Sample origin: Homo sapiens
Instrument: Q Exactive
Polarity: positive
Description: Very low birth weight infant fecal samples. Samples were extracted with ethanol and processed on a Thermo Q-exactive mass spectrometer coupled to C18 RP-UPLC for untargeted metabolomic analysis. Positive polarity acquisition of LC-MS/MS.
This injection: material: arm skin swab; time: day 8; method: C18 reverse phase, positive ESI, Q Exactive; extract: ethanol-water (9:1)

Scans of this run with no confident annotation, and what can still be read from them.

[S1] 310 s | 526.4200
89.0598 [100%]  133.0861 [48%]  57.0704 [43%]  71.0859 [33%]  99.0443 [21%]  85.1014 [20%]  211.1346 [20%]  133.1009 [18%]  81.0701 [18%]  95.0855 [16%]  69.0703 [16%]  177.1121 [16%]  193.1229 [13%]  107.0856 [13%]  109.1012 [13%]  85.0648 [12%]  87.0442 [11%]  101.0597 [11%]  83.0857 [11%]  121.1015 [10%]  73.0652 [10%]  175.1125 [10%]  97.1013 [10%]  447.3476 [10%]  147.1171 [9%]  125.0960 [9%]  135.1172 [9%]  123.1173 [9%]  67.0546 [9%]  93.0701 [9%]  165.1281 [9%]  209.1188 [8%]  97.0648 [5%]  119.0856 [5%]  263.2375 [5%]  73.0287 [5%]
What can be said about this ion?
Small ions: 165.1281 C11H17O+, 147.1171 C11H15+, 135.1172 C10H15+, 133.1009 C10H13+, 123.1173 C9H15+, 121.1015 C9H13+, 119.0856 C9H11+, 109.1012 C8H13+, 107.0856 C8H11+, 97.1013 C7H13+, 95.0855 C7H11+, 93.0701 C7H9+, 89.0598 C4H9O2+, 87.0442 C4H7O2+, 85.1014 C6H13+, 83.0857 C6H11+, 81.0701 C6H9+, 73.0652 C4H9O+, 71.0859 C5H11+, 69.0703 C5H9+, 67.0546 C5H7+, 57.0704 C4H9+. Commonly read as 89.0598 (polyethylene glycol unit), though other structures fit.

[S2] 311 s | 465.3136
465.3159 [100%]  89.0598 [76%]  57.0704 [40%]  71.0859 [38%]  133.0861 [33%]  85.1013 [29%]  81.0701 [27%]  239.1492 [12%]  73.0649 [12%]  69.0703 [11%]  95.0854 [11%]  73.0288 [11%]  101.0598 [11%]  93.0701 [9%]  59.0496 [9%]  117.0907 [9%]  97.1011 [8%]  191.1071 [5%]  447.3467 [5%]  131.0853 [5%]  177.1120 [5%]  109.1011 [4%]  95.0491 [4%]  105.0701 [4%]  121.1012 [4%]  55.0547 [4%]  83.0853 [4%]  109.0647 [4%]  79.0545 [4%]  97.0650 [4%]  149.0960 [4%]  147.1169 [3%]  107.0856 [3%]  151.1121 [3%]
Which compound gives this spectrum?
Small ions: 131.0853 C10H11+, 121.1012 C9H13+, 109.1011 C8H13+, 105.0701 C8H9+, 97.1011 C7H13+, 95.0854 C7H11+, 93.0701 C7H9+, 89.0598 C4H9O2+, 85.1013 C6H13+, 83.0853 C6H11+, 81.0701 C6H9+, 79.0545 C6H7+, 73.0288 C3H5O2+, 71.0859 C5H11+, 69.0703 C5H9+, 59.0496 C3H7O+, 57.0704 C4H9+, 55.0547 C4H7+. Commonly read as 89.0598 (polyethylene glycol unit), though other structures fit.

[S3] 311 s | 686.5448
89.0599 [100%] [C4H9O2+]  133.0861 [46%] [C6H13O3+]  71.0859 [28%] [C5H11+]  57.0704 [26%] [C4H9+]  85.1014 [19%] [C6H13+]  177.1124 [15%] [C8H17O4+]  87.0442 [8%] [C4H7O2+]  73.0651 [7%] [C4H9O+]  83.0858 [7%] [C6H11+]  117.0912 [6%] [C6H13O2+]  97.1014 [6%] [C7H13+]  447.3518 [5%]  69.0703 [4%] [C5H9+]
What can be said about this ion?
[M+NH4]+ of C35H72O11; a weak lead is CCCCCCCCCCCCCCCOCCOCCOCCOCCOCCOCCOCCOCCOCCOCCO or something close to it. Likely class: Organooxygen compounds. (p = 0.53).
Structure candidates for C35H72O11 [M+NH4]+, most likely first: CCCCCCCCCCCCCCCOCCOCCOCCOCCOCCOCCOCCOCCOCCOCCO, p=40% | not listed, p=60%

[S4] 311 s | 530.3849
219.0609 [100%]  191.1797 [68%] [C14H23+]  95.0858 [39%] [C7H11+]  81.0702 [32%] [C6H9+]  109.1012 [31%] [C8H13+]  453.3359 [30%] [C30H45O3+]  83.0857 [29%] [C6H11+]  275.0877 [27%]  185.1323 [26%] [C14H17+]  97.1012 [25%] [C7H13+]  203.1443 [25%] [C14H19O+]  57.0704 [24%] [C4H9+]  121.1015 [24%] [C9H13+]  135.1168 [22%] [C10H15+]  71.0858 [22%] [C5H11+]  107.0859 [21%] [C8H11+]  147.1170 [21%] [C11H15+]  435.3269 [20%] [C30H43O2+]  227.1281 [19%] [C12H19O4+]  69.0704 [19%] [C5H9+]  133.1016 [19%] [C10H13+]  325.2741 [19%] [C20H37O3+]  263.1646 [18%] [C16H23O3+]  321.2402 [18%]  339.2908 [18%] [C21H39O3+]  495.3623 [18%]  233.1156 [17%]  119.0859 [17%] [C9H11+]  203.1802 [17%] [C15H23+]  125.0963 [17%] [C8H13O+]  201.0507 [16%]  149.1329 [16%] [C11H17+]  213.1122 [16%] [C11H17O4+]  313.2744 [15%] [C19H37O3+]  67.0546 [15%] [C5H7+]  85.1014 [15%] [C6H13+]
Best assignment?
Ion C32H52NO5+, likely [M+NH4]+ of C32H48O5; structure open. A better scan would help confirm this. (p = 0.89)

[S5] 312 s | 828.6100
309.2788 [100%] [C20H37O2+]  89.0596 [33%] [C4H9O2+]  133.0863 [27%] [C6H13O3+]  69.0703 [9%] [C5H9+]  310.2823 [9%]  57.0704 [8%] [C4H9+]  71.0859 [7%] [C5H11+]  81.0700 [6%] [C6H9+]  93.0704 [6%] [C7H9+]  109.1019 [5%] [C8H13+]  99.0809 [5%] [C6H11O+]  95.0857 [5%] [C7H11+]  90.9769 [5%]  83.0861 [5%] [C6H11+]  420.6960 [5%]  133.1016 [4%] [C10H13+]  160.9971 [4%]  85.1008 [4%] [C6H13+]  112.9436 [4%]
What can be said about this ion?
[M+NH4]+ of C42H82O14; a weak lead is CCCCCCCCC=CCCCCCCCC(=O)OCCOCCOCCOCCOCCOCCOCCOCCOCCOCCOCCOCCO or something close to it. (p = 0.66).
Structure candidates for C42H82O14 [M+NH4]+, most likely first: CCCCCCCCC=CCCCCCCCC(=O)OCCOCCOCCOCCOCCOCCOCCOCCOCCOCCOCCOCCO, p=66% | not listed, p=34%

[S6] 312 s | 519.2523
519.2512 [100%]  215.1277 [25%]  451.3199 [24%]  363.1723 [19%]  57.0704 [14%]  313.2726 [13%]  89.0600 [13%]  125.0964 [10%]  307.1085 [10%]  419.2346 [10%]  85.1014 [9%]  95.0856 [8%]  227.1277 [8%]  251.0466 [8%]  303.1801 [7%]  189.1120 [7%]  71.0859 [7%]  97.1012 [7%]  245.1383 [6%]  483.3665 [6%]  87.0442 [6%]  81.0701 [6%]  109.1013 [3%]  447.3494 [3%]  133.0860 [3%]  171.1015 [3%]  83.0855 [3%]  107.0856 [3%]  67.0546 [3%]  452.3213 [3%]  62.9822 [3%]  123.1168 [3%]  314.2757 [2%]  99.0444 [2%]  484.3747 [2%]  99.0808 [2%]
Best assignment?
Small ions: 123.1168 C9H15+, 109.1013 C8H13+, 107.0856 C8H11+, 99.0808 C6H11O+, 97.1012 C7H13+, 95.0856 C7H11+, 89.0600 C4H9O2+, 87.0442 C4H7O2+, 85.1014 C6H13+, 83.0855 C6H11+, 81.0701 C6H9+, 71.0859 C5H11+, 67.0546 C5H7+, 57.0704 C4H9+. Commonly read as 89.0600 (polyethylene glycol unit), though other structures fit.

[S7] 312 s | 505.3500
505.3502 [100%] [C30H49O6+ (precursor)]  57.0704 [11%] [C4H9+]  193.1224 [8%] [C12H17O2+]  89.0598 [8%]  343.2488 [7%] [C19H35O5+]  99.0443 [7%] [C5H7O2+]  133.1014 [7%] [C10H13+]  127.1119 [7%] [C8H15O+]  201.1483 [6%] [C11H21O3+]  95.0856 [6%] [C7H11+]  109.1011 [5%] [C8H13+]  233.1148 [5%]  279.2318 [4%] [C18H31O2+]  469.3540 [4%]  81.0700 [4%] [C6H9+]  327.2529 [4%] [C19H35O4+]  83.0857 [4%] [C6H11+]  149.0595 [4%] [C9H9O2+]  71.0858 [4%] [C5H11+]  85.1013 [4%] [C6H13+]  183.1382 [4%] [C11H19O2+]  59.0496 [4%] [C3H7O+]  147.1166 [3%] [C11H15+]  363.1733 [3%]  67.0545 [3%] [C5H7+]  175.1119 [2%] [C12H15O+]  105.0699 [2%] [C8H9+]  69.0702 [2%] [C5H9+]  123.1168 [2%] [C9H15+]  133.0860 [2%]  87.0440 [2%] [C4H7O2+]  107.0854 [2%] [C8H11+]  97.1015 [2%] [C7H13+]  125.0962 [2%] [C8H13O+]  55.0546 [2%] [C4H7+]  119.0856 [2%] [C9H11+]
Which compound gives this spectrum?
Best ion formula, uncertain: C30H49O6+. A better scan would help confirm this. (p = 0.61)

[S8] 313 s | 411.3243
57.0705 [100%] [C4H9+]  95.0857 [92%] [C7H11+]  121.1012 [83%] [C9H13+]  71.0860 [82%] [C5H11+]  109.1015 [67%] [C8H13+]  135.1169 [66%] [C10H15+]  107.0856 [59%] [C8H11+]  107.0259 [55%]  213.0888 [55%]  133.1013 [54%] [C10H13+]  81.0701 [53%] [C6H9+]  201.1639 [48%] [C15H21+]  119.0854 [47%] [C9H11+]  85.1015 [46%] [C6H13+]  63.0002 [42%]  123.1172 [41%] [C9H15+]  69.0704 [38%] [C5H9+]  80.9480 [35%]  89.0597 [34%]  93.0698 [33%] [C7H9+]  159.1168 [32%] [C12H15+]  203.1792 [31%] [C15H23+]  147.1166 [31%] [C11H15+]  161.1326 [30%] [C12H17+]  83.0858 [30%] [C6H11+]  151.0520 [29%]  175.1479 [27%] [C13H19+]  217.1956 [24%] [C16H25+]  229.1949 [24%] [C17H25+]  145.1011 [23%] [C11H13+]  324.2795 [23%]  343.2237 [23%]  189.1638 [21%] [C14H21+]  90.9766 [21%]  137.1325 [20%] [C10H17+]  173.1318 [20%] [C13H17+]
Identity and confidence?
The ion is C28H43O2+. A better scan would help confirm this. (p = 0.92)

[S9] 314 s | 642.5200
89.0599 [100%] [C4H9O2+]  59.0497 [58%] [C3H7O+]  133.0860 [46%] [C6H13O3+]  71.0858 [38%] [C5H11+]  87.0442 [34%] [C4H7O2+]  57.0704 [32%] [C4H9+]  85.1012 [29%] [C6H13+]  117.0911 [25%] [C6H13O2+]  81.0699 [25%] [C6H9+]  115.0756 [22%] [C6H11O2+]  177.1123 [21%] [C8H17O4+]  97.1013 [14%] [C7H13+]  109.1011 [13%] [C8H13+]  73.0287 [13%] [C3H5O2+]  95.0856 [10%] [C7H11+]  93.0701 [10%] [C7H9+]  447.3451 [9%]  131.0707 [9%] [C6H11O3+]  57.0340 [8%] [C3H5O+]  107.0856 [8%] [C8H11+]  99.0807 [8%] [C6H11O+]  99.0442 [8%] [C5H7O2+]  107.9674 [7%]  157.1228 [7%] [C9H17O2+]  151.1124 [7%] [C10H15O+]  121.1012 [7%] [C9H13+]  377.1211 [7%]  83.0858 [7%] [C6H11+]  202.0836 [7%]  125.0398 [6%]  123.1163 [6%] [C9H15+]  123.0807 [6%]  109.0646 [6%] [C7H9O+]  287.1109 [6%]  119.0857 [6%] [C9H11+]  151.0756 [6%] [C9H11O2+]
What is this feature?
Ion C33H72NO10+, likely [M+NH4]+ of C33H68O10; structure open. A better scan would help confirm this. (p = 0.72).
Structure candidates for C33H68O10 [M+NH4]+, most likely first: CCCCCCCCCCCCCCCOCCOCCOCCOCCOCCOCCOCCOCCOCCO, p=41% | not listed, p=59%

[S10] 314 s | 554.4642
89.0599 [100%]  133.0861 [54%]  71.0859 [26%] [C5H11+]  57.0704 [23%] [C4H9+]  85.1014 [18%] [C6H13+]  177.1124 [14%]  327.2012 [8%] [C14H31O8+]  97.1013 [6%] [C7H13+]  73.0651 [6%] [C4H9O+]  117.0910 [5%] [C6H13O2+]  537.4365 [5%] [C29H61O8+]  83.0858 [4%] [C6H11+]  87.0443 [4%] [C4H7O2+]  447.3474 [4%]
Annotation?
[M+NH4]+ of C29H60O8; a weak lead is CCCCCCCCCCCCCCCOCCOCCOCCOCCOCCOCCOCCO or something close to it. (p = 0.65).
Structure candidates for C29H60O8 [M+NH4]+, most likely first: CCCCCCCCCCCCCCCOCCOCCOCCOCCOCCOCCOCCO, p=65% | not listed, p=35%

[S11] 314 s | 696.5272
309.2784 [100%] [C20H37O2+]  59.0497 [31%] [C3H7O+]  89.0598 [21%] [C4H9O2+]  310.2821 [18%]  133.0862 [12%] [C6H13O3+]  87.0441 [9%] [C4H7O2+]  117.0912 [8%] [C6H13O2+]  57.0340 [8%] [C3H5O+]  115.0755 [4%] [C6H11O2+]  95.0856 [4%] [C7H11+]
Best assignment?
Ion C36H74NO11+, likely [M+NH4]+ of C36H70O11; structure open. (p = 0.85).
Structure candidates for C36H70O11 [M+NH4]+, most likely first: CCCCCCCCC=CCCCCCCCC(=O)OCCOCCOCCOCCOCCOCCOCCOCCOCCO, p=45% | not listed, p=55%

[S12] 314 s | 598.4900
89.0599 [100%]  133.0861 [58%]  71.0859 [36%] [C5H11+]  57.0704 [33%] [C4H9+]  85.1014 [29%] [C6H13+]  59.0497 [21%] [C3H7O+]  95.0856 [19%] [C7H11+]  73.0288 [18%] [C3H5O2+]  177.1118 [16%]  87.0443 [16%] [C4H7O2+]  83.0857 [15%] [C6H11+]  97.1014 [14%] [C7H13+]  111.1173 [12%] [C8H15+]  69.0702 [11%] [C5H9+]  55.0548 [8%] [C4H7+]  301.1777 [7%]  81.0701 [7%] [C6H9+]  149.1329 [7%] [C11H17+]  97.0651 [7%] [C6H9O+]  447.3457 [6%]  135.1170 [6%] [C10H15+]  117.0912 [6%] [C6H13O2+]  73.0652 [6%] [C4H9O+]  109.1011 [6%] [C8H13+]  105.0698 [6%] [C8H9+]  90.9769 [6%]  115.0757 [6%] [C6H11O2+]  107.0857 [5%] [C8H11+]  95.0495 [5%] [C6H7O+]  321.2400 [5%]  57.0342 [5%] [C3H5O+]  93.0701 [5%] [C7H9+]  99.0442 [5%] [C5H7O2+]  151.0374 [4%]
What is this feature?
Ion C31H68NO9+, likely [M+NH4]+ of C31H64O9; structure open. (p = 0.78).
Structure candidates for C31H64O9 [M+NH4]+, most likely first: CCCCCCCCCCCCCCCOCCOCCOCCOCCOCCOCCOCCOCCO, p=32% | CC(C)CCCC(C)CCCC(C)CCOCCOCCOCCOCCOCCOCCOCCOCCO, p=6% | not listed, p=62%

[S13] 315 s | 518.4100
227.1281 [100%] [C12H19O4+]  313.2733 [74%] [C19H37O3+]  245.1385 [66%] [C12H21O5+]  125.0962 [56%] [C8H13O+]  189.1123 [54%] [C9H17O4+]  97.1013 [40%] [C7H13+]  483.3683 [40%] [C28H51O6+]  57.0704 [20%] [C4H9+]  314.2766 [18%]  83.0857 [18%] [C6H11+]  95.0857 [17%] [C7H11+]  71.0859 [17%] [C5H11+]  81.0701 [15%] [C6H9+]  171.1018 [14%] [C9H15O3+]  484.3720 [13%]  228.1314 [13%]  85.1013 [12%] [C6H13+]  123.1169 [11%] [C9H15+]  67.0546 [10%] [C5H7+]  107.0857 [10%] [C8H11+]  109.1014 [9%] [C8H13+]  55.0547 [9%] [C4H7+]  246.1418 [8%]  123.0805 [7%]  69.0703 [6%] [C5H9+]  57.0340 [6%] [C3H5O+]  135.0805 [6%] [C9H11O+]  153.0912 [5%] [C9H13O2+]  482.3569 [5%]  190.1160 [5%]  143.1067 [4%] [C8H15O2+]  126.0994 [4%]  79.0544 [4%] [C6H7+]
Best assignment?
Best ion formula, uncertain: C28H56NO7+.

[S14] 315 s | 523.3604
523.3607 [100%] [C28H52NaO7+ (precursor)]  211.0945 [13%] [C9H16NaO4+]  267.1206 [5%] [C12H20NaO5+]  313.2736 [4%] [C19H37O3+]  89.0599 [4%]  71.0859 [3%] [C5H11+]  57.0704 [3%] [C4H9+]  209.0785 [2%] [C9H14NaO4+]  85.1014 [2%] [C6H13+]  95.0857 [2%] [C7H11+]  81.0702 [2%] [C6H9+]  133.0863 [2%]  210.0825 [1%]  109.1012 [1%] [C8H13+]  83.0858 [1%] [C6H11+]  73.0287 [1%] [C3H5O2+]  93.0700 [1%] [C7H9+]  212.0979 [1%]  189.1124 [1%] [C9H17O4+]  125.0960 [1%] [C8H13O+]
Best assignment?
Best ion formula, uncertain: C28H52NaO7+.

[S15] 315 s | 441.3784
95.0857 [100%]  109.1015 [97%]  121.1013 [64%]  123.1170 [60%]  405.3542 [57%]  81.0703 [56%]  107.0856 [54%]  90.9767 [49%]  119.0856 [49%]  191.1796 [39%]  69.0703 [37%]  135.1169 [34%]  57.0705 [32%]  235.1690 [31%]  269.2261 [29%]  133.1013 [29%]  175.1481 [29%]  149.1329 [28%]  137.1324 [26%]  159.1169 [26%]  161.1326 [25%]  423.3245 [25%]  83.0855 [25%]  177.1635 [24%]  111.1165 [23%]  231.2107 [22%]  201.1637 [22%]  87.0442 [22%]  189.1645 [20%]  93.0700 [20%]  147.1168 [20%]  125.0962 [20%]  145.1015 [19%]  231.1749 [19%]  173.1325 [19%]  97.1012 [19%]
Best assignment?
Small ions: 173.1325 C13H17+, 161.1326 C12H17+, 159.1169 C12H15+, 149.1329 C11H17+, 147.1168 C11H15+, 145.1015 C11H13+, 137.1324 C10H17+, 135.1169 C10H15+, 133.1013 C10H13+, 123.1170 C9H15+, 121.1013 C9H13+, 119.0856 C9H11+, 111.1165 C8H15+, 109.1015 C8H13+, 107.0856 C8H11+, 97.1012 C7H13+, 95.0857 C7H11+, 93.0700 C7H9+, 87.0442 C4H7O2+, 83.0855 C6H11+, 81.0703 C6H9+, 69.0703 C5H9+, 57.0705 C4H9+. Tentative formulas, best first: C27H53O2S+ 0.22.

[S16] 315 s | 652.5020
309.2787 [100%] [C20H37O2+]  89.0598 [30%]  310.2812 [18%]  133.0858 [12%]  71.0858 [10%] [C5H11+]  95.0855 [10%] [C7H11+]  57.0703 [10%] [C4H9+]  107.0860 [7%] [C8H11+]  109.1012 [5%] [C8H13+]  59.0495 [4%] [C3H7O+]  81.0699 [4%] [C6H9+]  97.1011 [4%] [C7H13+]  93.0700 [4%] [C7H9+]  87.0441 [4%] [C4H7O2+]  83.0856 [4%] [C6H11+]
Identity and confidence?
[M+NH4]+ of C34H66O10; a weak lead is CCCCCCCCC=CCCCCCCCC(=O)OCCOCCOCCOCCOCCOCCOCCOCCO or something close to it. (p = 0.57).
Structure candidates for C34H66O10 [M+NH4]+, most likely first: CCCCCCCCC=CCCCCCCCC(=O)OCCOCCOCCOCCOCCOCCOCCOCCO, p=57% | not listed, p=43%
